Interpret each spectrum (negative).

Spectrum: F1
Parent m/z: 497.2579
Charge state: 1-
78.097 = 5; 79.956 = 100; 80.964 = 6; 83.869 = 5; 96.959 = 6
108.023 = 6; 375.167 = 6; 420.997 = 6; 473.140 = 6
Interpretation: Best ion formula, uncertain: C26H41O7S-. A better scan would help confirm this. RT = 11.6 min Energy setting: 60.

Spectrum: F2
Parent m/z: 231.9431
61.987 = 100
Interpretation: Likely inorganic or metal-containing ion. RT = 11.6 min Energy setting: 60.

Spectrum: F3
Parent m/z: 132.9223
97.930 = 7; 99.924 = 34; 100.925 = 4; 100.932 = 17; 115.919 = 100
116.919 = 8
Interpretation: Likely inorganic or metal-containing ion. RT = 11.7 min Energy setting: 60.

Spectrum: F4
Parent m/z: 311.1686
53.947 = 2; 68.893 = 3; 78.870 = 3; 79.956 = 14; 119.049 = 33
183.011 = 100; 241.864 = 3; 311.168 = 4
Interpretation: Composition C17H27O3S-; not identified further. A better scan would help confirm this. RT = 11.7 min Energy setting: 60.

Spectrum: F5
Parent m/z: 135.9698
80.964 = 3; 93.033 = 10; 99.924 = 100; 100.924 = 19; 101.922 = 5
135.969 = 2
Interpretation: Likely inorganic or metal-containing ion. The spectrum may be mixed. RT = 11.7 min Energy setting: 60.

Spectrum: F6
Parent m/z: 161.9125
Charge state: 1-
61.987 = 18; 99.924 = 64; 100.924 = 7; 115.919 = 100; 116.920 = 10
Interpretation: Likely inorganic or metal-containing ion. RT = 11.8 min Energy setting: 60.

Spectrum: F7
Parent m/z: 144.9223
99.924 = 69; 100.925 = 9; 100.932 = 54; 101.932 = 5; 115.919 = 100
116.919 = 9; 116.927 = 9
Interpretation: Likely inorganic or metal-containing ion. RT = 11.8 min Energy setting: 60.

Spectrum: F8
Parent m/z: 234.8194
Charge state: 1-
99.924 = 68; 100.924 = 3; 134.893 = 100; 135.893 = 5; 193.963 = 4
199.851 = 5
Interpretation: Likely inorganic or metal-containing ion. RT = 11.8 min Energy setting: 60.

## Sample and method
Instrument: Thermo Q Exactive Orbitrap
Run type: pooled QC
Run details: duration: 2 weeks; material: Feces; chromatography: Reversed phase; ACQUITY UPLC HSS T3 (100 x 2.1mm, 1.8um)
Study: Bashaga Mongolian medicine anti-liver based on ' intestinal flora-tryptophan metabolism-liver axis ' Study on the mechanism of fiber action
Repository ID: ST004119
